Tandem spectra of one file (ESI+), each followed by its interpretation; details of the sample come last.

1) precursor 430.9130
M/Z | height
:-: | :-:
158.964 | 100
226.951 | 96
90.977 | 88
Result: Reads as salt cluster ion (C6H6O12Na7+). Eluted at 106 s.

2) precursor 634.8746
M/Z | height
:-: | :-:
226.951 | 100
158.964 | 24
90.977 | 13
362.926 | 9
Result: Reads as inorganic or metal-containing ion. Eluted at 106 s.

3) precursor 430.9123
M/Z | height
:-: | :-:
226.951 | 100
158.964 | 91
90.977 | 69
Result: Reads as inorganic or metal-containing ion. Eluted at 106 s.

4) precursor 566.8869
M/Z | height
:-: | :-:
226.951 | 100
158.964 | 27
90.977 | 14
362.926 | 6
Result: Reads as inorganic or metal-containing ion. Eluted at 107 s.

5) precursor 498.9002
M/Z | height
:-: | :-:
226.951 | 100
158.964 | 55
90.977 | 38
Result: Reads as salt cluster ion (C7H3O10F6Na6+). Eluted at 108 s.

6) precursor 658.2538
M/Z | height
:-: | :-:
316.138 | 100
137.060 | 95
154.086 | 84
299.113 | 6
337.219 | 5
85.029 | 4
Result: Best ion formula, uncertain: C26H44NO18+. Eluted at 111 s.

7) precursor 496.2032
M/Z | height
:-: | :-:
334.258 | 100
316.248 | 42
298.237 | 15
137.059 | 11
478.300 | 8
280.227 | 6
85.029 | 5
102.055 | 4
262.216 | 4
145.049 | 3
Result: Best ion formula, uncertain: C20H34NO13+. A better scan would help confirm this. Eluted at 116 s.

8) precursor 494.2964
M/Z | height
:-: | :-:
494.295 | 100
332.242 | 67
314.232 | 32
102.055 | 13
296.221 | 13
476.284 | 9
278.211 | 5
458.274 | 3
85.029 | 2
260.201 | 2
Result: C23H44NO10+; most likely C23H43NO10 as [M+H]+. No structure assigned. Class: Fatty Acyls. Eluted at 116 s.
Structure candidates for C23H43NO10 [M+H]+, most likely first: O=C(CCCCCCCCC1NC(CO)C(O)C1O)CCCOC1OC(CO)C(O)C(O)C1O (in silico) 0.08; O=C(CCCO)CCCCCCCCC1NC(CO)C(O)C1OC1OC(CO)C(O)C(O)C1O (in silico) 0.04; something else 0.88

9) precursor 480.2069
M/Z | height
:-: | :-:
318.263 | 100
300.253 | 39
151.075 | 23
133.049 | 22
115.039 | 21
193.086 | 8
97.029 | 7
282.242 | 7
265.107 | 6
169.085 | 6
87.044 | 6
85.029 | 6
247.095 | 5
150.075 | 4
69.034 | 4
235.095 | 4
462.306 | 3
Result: Ion formula C20H34NO12+; adduct and structure open. Eluted at 125 s.

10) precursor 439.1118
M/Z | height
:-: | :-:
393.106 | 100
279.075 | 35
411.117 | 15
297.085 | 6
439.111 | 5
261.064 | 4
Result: Reads as metal adduct ion. Eluted at 143 s.

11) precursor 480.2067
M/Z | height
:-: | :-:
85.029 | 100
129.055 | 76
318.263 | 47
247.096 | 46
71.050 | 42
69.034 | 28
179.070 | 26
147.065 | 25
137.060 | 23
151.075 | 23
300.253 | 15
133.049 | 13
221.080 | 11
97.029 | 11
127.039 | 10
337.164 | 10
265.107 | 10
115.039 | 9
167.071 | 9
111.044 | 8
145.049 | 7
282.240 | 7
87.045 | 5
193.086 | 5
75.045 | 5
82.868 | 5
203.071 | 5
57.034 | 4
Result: Fragment formulas: 247.096 C14H15O4+, 179.070 C10H11O3+, 129.055 C6H9O3+, 85.029 C4H5O2+, 71.050 C4H7O+, 69.034 C4H5O+. [M+NH4]+ of C20H30O12; probably Verbasoside, CC1OC(OC2C(O)C(CO)OC(OCCc3ccc(O)c(O)c3)C2O)C(O)C(O)C1O or a near isomer. Class: Organooxygen compounds. Eluted at 181 s.
Structure candidates for C20H30O12 [M+NH4]+, most likely first: Forsythoside E, CC1OC(OCC2OC(OCCc3ccc(O)c(O)c3)C(O)C(O)C2O)C(O)C(O)C1O 0.20; CC1OC(OC2C(OCCc3ccc(O)c(O)c3)OC(CO)C(O)C2O)C(O)C(O)C1O 0.11; Verbasoside, CC1OC(OC2C(O)C(CO)OC(OCCc3ccc(O)c(O)c3)C2O)C(O)C(O)C1O 0.11; something else 0.58

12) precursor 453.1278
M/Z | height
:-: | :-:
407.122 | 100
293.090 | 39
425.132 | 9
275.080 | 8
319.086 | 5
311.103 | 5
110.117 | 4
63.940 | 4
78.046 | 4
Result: Neutral losses: CH2O2 to 407.122. Formula candidates: C19H27NaO9P+ 0.78. Top candidate: [M+Na]+ of C19H27O9P. If C19H27NaO9P+: fragments: 425.132 C18H27NaO8P+, 407.122 C18H25NaO7P+, 311.103 C15H20O5P+, 293.090 C13H19NaO4P+, 275.080 C13H17NaO3P+. Eluted at 195 s.

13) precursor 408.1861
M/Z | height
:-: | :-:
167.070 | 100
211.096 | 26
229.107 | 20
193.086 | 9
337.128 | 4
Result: [M+NH4]+ of C17H26O10; a weak lead is COc1cc(CC(O)CO)cc(OC)c1OC1OC(CO)C(O)C(O)C1O or something close to it. Eluted at 196 s.
Structure candidates for C17H26O10 [M+NH4]+, most likely first: COc1cc(CC(O)CO)cc(OC)c1OC1OC(CO)C(O)C(O)C1O 0.44; Todatriol glucoside, COc1cc(CC(O)COC2OC(CO)C(O)C(O)C2O)cc(O)c1OC 0.10; COc1cc(CC(O)COC2OC(CO)C(O)C(O)C2O)cc(OC)c1O 0.06; something else 0.40

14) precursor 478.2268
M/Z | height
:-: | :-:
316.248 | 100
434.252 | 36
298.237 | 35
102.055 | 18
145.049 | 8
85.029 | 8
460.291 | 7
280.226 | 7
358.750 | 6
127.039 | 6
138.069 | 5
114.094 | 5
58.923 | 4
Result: By mass alone: 102.055 C4H8NO2+, 85.029 C4H5O2+. Eluted at 201 s.

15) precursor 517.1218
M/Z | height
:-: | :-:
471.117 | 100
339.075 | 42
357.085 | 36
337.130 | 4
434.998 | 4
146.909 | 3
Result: Neutral losses: CH2O2 to 471.117. Formula candidates: C25H22N2NaO9+ 0.11. Eluted at 201 s.

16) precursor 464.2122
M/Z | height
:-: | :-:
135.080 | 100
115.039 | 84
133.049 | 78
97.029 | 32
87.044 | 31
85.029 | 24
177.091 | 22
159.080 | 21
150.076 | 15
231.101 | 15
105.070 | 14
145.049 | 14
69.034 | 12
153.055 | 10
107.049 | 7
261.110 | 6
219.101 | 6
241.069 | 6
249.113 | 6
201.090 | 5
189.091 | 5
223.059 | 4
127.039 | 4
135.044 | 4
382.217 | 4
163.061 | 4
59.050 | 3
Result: Peaks explained: 135.080 C9H11O+, 133.049 C5H9O4+, 115.039 C5H7O3+, 97.029 C5H5O2+, 87.044 C4H7O2+, 85.029 C4H5O2+. [M+NH4]+ of C20H30O11; a weak lead is COc1ccc(CCOC2OC(COC3OC(CO)C(O)C3O)C(O)C(O)C2O)cc1 or something close to it. Class: Organooxygen compounds. Eluted at 227 s.
Structure candidates for C20H30O11 [M+NH4]+, most likely first: COc1ccc(CCOC2OC(COC3OC(CO)C(O)C3O)C(O)C(O)C2O)cc1 0.36; COc1ccc(CCOC2OC(COC3OCC(O)C(O)C3O)C(O)C(O)C2O)cc1 0.04; something else 0.60

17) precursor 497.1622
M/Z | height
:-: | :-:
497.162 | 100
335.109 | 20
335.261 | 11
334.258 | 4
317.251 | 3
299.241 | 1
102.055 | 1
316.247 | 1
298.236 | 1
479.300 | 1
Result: Neutral losses: C6H10O5 to 335.109. C21H30NaO12+; most likely C21H30O12 as [M+Na]+. No structure assigned. Eluted at 244 s.

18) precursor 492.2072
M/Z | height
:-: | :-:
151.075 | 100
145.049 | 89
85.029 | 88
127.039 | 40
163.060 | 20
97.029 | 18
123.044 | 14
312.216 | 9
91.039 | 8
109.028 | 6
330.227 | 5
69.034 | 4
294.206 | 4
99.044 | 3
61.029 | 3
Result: Assigned ions: 151.075 C9H11O2+, 145.049 C6H9O4+. [M+NH4]+ of C21H30O12; probably C=CCc1ccc(OC2OC(COC3OC(CO)C(O)C(O)C3O)C(O)C(O)C2O)c(O)c1 or a near isomer. Class: Organooxygen compounds. Eluted at 244 s.

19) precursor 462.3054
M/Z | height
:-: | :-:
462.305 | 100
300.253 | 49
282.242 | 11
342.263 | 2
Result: Neutral losses: C6H10O5 to 300.253, C6H12O6 to 282.242. Fragments: 300.253 C17H34NO3+, 282.242 C17H32NO2+. Best ion formula, uncertain: C23H44NO8+. Eluted at 247 s.

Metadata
Source: Ruscus aculeatus
Instrument: Orbitrap Fusion
Setting: botanical garden, adult live plants
Material: stem
Data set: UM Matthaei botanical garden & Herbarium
